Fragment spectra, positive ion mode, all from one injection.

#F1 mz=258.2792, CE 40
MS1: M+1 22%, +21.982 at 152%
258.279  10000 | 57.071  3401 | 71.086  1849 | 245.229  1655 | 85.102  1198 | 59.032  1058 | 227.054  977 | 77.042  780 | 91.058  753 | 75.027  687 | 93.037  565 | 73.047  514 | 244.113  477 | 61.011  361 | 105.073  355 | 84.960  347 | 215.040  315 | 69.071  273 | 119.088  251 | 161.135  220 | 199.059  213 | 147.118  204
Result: The ion is C16H36NO+. tR 8.1 min.

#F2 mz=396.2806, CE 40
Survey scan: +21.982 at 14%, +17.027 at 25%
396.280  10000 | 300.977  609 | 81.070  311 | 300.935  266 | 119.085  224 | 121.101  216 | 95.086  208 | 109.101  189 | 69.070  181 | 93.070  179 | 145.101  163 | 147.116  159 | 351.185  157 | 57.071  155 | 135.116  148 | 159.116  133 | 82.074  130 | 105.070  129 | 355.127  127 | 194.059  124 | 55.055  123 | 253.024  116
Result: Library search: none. No formula scored well. Fragments with one fitting formula: 145.101 C11H13+, 121.101 C9H13+, 119.085 C9H11+, 109.101 C8H13+, 105.070 C8H9+, 95.086 C7H11+, 93.070 C7H9+, 81.070 C6H9+, 69.070 C5H9+, 57.071 C4H9+, 55.055 C4H7+. tR 8.0 min.

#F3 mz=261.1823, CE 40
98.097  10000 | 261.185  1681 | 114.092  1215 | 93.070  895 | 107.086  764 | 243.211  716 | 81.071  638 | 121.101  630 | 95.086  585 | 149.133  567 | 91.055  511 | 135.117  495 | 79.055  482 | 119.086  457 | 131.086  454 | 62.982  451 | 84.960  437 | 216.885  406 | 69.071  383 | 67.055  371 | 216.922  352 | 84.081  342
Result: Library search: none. No formula scored well. Fragments with one fitting formula: 149.133 C11H17+, 121.101 C9H13+, 114.092 C6H12NO+, 107.086 C8H11+, 98.097 C6H12N+, 95.086 C7H11+, 93.070 C7H9+, 81.071 C6H9+. The spectrum may be mixed. tR 8.1 min.

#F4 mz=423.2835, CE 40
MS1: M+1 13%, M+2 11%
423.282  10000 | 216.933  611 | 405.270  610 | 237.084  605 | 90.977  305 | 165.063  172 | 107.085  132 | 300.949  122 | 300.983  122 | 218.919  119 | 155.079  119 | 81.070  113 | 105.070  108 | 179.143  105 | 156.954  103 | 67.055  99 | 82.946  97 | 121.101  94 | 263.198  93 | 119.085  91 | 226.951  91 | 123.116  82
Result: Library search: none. No formula scored well. Fragments with one fitting formula: 123.116 C9H15+, 121.101 C9H13+, 119.085 C9H11+, 107.085 C8H11+, 105.070 C8H9+, 81.070 C6H9+, 67.055 C5H7+. tR 8.2 min.

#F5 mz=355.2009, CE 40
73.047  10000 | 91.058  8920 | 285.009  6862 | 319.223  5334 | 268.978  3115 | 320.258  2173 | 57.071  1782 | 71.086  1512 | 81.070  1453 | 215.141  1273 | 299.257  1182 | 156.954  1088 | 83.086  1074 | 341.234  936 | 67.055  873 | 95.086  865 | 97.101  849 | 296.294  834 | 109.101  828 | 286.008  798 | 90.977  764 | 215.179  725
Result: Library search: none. No formula scored well. Fragments with one fitting formula: 109.101 C8H13+, 97.101 C7H13+, 95.086 C7H11+, 83.086 C6H11+, 81.070 C6H9+, 71.086 C5H11+, 67.055 C5H7+, 57.071 C4H9+. The spectrum may be mixed. tR 8.1 min.

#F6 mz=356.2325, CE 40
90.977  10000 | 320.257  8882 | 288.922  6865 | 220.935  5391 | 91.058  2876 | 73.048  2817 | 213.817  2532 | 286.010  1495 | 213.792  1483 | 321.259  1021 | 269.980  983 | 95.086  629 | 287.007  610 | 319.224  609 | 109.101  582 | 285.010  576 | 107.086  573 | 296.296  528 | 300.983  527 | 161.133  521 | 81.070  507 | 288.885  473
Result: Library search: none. No formula scored well. Precursor loses HCl to 320.257. Fragments with one fitting formula: 161.133 C12H17+, 109.101 C8H13+, 107.086 C8H11+, 95.086 C7H11+, 81.070 C6H9+. The spectrum may be mixed. tR 8.1 min.

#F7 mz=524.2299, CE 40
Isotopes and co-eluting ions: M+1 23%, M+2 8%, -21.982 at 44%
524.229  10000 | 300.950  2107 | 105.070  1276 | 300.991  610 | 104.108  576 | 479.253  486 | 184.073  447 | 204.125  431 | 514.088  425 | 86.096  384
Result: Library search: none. No formula scored well. Fragments with one fitting formula: 105.070 C8H9+, 104.108 C5H14NO+, 86.096 C5H12N+. Commonly read as 104.108 (choline), though other structures fit. tR 8.1 min.

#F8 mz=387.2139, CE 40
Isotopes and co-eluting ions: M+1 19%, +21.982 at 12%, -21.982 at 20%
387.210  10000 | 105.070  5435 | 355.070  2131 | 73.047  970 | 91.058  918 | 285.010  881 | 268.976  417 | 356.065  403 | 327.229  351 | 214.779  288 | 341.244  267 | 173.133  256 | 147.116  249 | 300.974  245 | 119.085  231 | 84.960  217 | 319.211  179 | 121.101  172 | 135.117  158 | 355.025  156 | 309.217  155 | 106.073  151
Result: Likely metal adduct ion. tR 8.2 min.

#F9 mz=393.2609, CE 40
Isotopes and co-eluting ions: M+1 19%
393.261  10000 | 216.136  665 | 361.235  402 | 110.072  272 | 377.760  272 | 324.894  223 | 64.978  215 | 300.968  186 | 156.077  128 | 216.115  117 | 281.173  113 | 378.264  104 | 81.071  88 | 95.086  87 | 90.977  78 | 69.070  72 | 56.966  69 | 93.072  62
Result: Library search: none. No formula scored well. Precursor loses CH4O to 361.235. Fragments with one fitting formula: 156.077 C6H10N3O2+, 110.072 C5H8N3+, 95.086 C7H11+, 81.071 C6H9+, 69.070 C5H9+. Commonly read as 110.072 (histidine immonium), though other structures fit. tR 8.1 min.

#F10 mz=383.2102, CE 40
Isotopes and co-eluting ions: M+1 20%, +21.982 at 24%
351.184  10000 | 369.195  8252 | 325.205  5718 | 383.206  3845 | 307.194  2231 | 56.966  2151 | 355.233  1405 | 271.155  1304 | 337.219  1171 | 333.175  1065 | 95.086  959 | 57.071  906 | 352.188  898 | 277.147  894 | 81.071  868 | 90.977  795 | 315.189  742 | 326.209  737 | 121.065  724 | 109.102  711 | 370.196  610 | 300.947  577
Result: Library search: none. Tentative formulas, best first: C17H35O7S+ 0.13. Precursor loses CH4O to 351.184. Fragments with one fitting formula: 121.065 C8H9O+, 109.102 C8H13+, 95.086 C7H11+, 81.071 C6H9+, 57.071 C4H9+. tR 8.1 min.

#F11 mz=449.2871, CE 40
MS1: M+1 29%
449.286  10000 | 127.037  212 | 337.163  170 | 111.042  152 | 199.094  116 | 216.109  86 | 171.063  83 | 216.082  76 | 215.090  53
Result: [M+Na]+ of C24H42O6; best candidate, uncertain: CC(C)(C)CC(C)(C)c1ccc(OCCOCCOCCOCCOCCO)cc1. tR 8.1 min.
Assigned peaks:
- 111.042 C4H8NaO2+
- 127.037 C4H8NaO3+
- 171.063 C6H12NaO4+
- 199.094 C8H16NaO4+
- 215.090 C8H16NaO5+
- 337.163 C16H26NaO6+
- 449.286 C24H42NaO6+ (precursor)
Chance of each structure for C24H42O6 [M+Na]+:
- 62% CC(C)(C)CC(C)(C)c1ccc(OCCOCCOCCOCCOCCO)cc1
- 5% CCCCCC(C)(C)c1ccc(OCCOCCOCCOCCOCCO)cc1
- 4% CCOCCOCCOCC(OCCO)Oc1ccc(C(C)(C)CC(C)(C)C)cc1
- 29% other

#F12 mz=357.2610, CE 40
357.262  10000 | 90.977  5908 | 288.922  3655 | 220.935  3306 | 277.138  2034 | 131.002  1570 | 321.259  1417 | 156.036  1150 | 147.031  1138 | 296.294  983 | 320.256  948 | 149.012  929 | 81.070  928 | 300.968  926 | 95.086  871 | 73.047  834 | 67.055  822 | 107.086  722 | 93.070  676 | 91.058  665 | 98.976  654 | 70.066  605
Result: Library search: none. No formula scored well. Fragments with one fitting formula: 107.086 C8H11+, 95.086 C7H11+, 93.070 C7H9+, 81.070 C6H9+, 70.066 C4H8N+, 67.055 C5H7+. The spectrum may be mixed. tR 8.0 min.

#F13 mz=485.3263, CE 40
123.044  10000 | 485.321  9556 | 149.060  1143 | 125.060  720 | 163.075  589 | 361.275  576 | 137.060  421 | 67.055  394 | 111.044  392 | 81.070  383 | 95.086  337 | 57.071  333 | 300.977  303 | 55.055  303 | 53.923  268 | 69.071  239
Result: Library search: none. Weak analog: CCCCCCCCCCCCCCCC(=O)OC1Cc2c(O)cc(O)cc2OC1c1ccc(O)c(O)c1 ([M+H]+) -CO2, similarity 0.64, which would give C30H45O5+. Tentative formulas, best first: C30H45O5+ 0.86. If right, neutral C30H44O5, [M+H]+. Assuming C30H45O5+: main product ions: 361.275 C23H37O3+, 163.075 C10H11O2+, 149.060 C9H9O2+, 137.060 C8H9O2+, 125.060 C7H9O2+, 123.044 C7H7O2+. The spectrum may be mixed. tR 8.0 min.

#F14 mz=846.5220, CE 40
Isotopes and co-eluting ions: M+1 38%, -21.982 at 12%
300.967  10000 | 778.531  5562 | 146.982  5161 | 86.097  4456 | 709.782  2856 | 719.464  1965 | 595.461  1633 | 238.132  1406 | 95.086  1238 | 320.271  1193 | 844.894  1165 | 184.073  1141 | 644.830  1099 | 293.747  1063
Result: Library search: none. No formula scored well. Fragments with one fitting formula: 95.086 C7H11+, 86.097 C5H12N+. tR 8.1 min.

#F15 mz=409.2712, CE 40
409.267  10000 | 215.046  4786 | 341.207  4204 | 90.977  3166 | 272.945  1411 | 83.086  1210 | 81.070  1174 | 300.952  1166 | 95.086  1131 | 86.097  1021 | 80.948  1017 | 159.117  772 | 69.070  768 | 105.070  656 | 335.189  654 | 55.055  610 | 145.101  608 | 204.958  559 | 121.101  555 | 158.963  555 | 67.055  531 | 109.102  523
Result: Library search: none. No formula scored well. Fragments with one fitting formula: 159.117 C12H15+, 145.101 C11H13+, 121.101 C9H13+, 109.102 C8H13+, 105.070 C8H9+, 95.086 C7H11+, 86.097 C5H12N+, 83.086 C6H11+, 81.070 C6H9+, 69.070 C5H9+, 67.055 C5H7+, 55.055 C4H7+. Commonly read as 86.097 (leucine or isoleucine immonium), though other structures fit. The spectrum may be mixed. tR 8.1 min.

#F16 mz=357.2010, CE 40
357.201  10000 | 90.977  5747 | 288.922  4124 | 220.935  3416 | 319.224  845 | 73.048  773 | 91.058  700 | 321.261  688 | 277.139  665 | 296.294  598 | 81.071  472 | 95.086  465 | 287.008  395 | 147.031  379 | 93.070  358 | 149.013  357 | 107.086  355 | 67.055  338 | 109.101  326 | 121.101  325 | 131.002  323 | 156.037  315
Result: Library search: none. No formula scored well. Fragments with one fitting formula: 121.101 C9H13+, 109.101 C8H13+, 107.086 C8H11+, 95.086 C7H11+, 93.070 C7H9+, 81.071 C6H9+, 67.055 C5H7+. The spectrum may be mixed. tR 8.1 min.

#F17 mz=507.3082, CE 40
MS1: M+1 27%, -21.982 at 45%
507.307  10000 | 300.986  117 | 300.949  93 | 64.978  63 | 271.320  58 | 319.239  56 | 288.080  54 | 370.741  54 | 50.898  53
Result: The ion is C30H44NaO5+. Another ion of the same compound would help confirm this. tR 8.0 min.

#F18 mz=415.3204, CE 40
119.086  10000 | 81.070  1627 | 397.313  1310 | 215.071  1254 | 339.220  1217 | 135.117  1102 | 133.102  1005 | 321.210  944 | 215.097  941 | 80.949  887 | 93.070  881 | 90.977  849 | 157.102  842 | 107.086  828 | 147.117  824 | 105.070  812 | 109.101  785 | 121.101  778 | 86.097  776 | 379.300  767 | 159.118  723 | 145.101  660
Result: C27H43O3+; most likely C27H42O3 as [M+H]+. No structure assigned. The spectrum may be mixed. tR 8.1 min.
Assigned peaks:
- 81.070 C6H9+
- 93.070 C7H9+
- 105.070 C8H9+
- 107.086 C8H11+
- 109.101 C8H13+
- 119.086 C9H11+
- 121.101 C9H13+
- 133.102 C10H13+
- 135.117 C10H15+
- 145.101 C11H13+
- 147.117 C11H15+
- 157.102 C12H13+
- 159.118 C12H15+
- 379.300 C27H39O+ (2 H2O lost)
Chance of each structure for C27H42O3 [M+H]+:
- 5% CC(CCC(O)C(C)(C)O)C1CCC2C3C(=O)C=C4C=CCCC4(C)C3CCC12C
- 4% CC(C)C(=O)CCC(C)C1CCC2C3C(=O)C=C4CC(O)CCC4(C)C3CCC12C
- 3% 3beta-hydroxycholest-5-en-7-one-26-al, CC(C=O)CCCC(C)C1CCC2C3C(=O)C=C4CC(O)CCC4(C)C3CCC12C
- 88% other

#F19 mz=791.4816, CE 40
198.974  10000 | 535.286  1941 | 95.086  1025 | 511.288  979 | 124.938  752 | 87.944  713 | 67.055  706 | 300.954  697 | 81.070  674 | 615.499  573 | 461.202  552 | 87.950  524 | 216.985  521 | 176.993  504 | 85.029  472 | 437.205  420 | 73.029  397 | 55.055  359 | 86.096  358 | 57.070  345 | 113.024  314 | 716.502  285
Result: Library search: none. No formula scored well. Fragments with one fitting formula: 95.086 C7H11+, 81.070 C6H9+, 67.055 C5H7+. The spectrum may be mixed. tR 8.1 min.

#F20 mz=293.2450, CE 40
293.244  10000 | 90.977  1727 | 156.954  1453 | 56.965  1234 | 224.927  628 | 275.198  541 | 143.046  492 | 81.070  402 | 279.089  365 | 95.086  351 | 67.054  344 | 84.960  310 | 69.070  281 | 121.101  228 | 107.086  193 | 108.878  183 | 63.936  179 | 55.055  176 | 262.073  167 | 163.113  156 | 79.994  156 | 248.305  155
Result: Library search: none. No formula scored well. Fragments with one fitting formula: 81.070 C6H9+, 69.070 C5H9+, 67.054 C5H7+, 55.055 C4H7+. The spectrum may be mixed. tR 8.2 min.

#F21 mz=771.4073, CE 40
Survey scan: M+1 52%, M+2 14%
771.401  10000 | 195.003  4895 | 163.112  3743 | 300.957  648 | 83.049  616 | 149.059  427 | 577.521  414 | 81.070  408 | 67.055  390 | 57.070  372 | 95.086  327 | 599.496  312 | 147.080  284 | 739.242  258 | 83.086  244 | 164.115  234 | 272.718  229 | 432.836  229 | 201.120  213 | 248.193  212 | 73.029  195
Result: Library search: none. No formula scored well. Fragments with one fitting formula: 95.086 C7H11+, 83.049 C5H7O+, 81.070 C6H9+, 67.055 C5H7+, 57.070 C4H9+. tR 8.2 min.

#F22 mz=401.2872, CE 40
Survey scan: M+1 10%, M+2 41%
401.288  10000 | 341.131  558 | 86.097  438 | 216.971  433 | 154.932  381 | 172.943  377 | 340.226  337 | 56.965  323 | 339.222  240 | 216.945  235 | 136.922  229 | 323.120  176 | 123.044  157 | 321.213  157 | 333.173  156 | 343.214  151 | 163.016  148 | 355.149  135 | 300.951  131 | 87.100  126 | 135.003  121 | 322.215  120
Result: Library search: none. No formula scored well. Fragments with one fitting formula: 123.044 C7H7O2+, 86.097 C5H12N+. Commonly read as 86.097 (leucine or isoleucine immonium), though other structures fit. tR 8.0 min.

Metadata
Sample origin: Triticum aestivum
Instrument: Thermo Q Exactive HF-X Orbitrap
Method: positive polarity, C18
Strain: Zhoumai 22
Material: grain
Extract: 80% methanol
Sample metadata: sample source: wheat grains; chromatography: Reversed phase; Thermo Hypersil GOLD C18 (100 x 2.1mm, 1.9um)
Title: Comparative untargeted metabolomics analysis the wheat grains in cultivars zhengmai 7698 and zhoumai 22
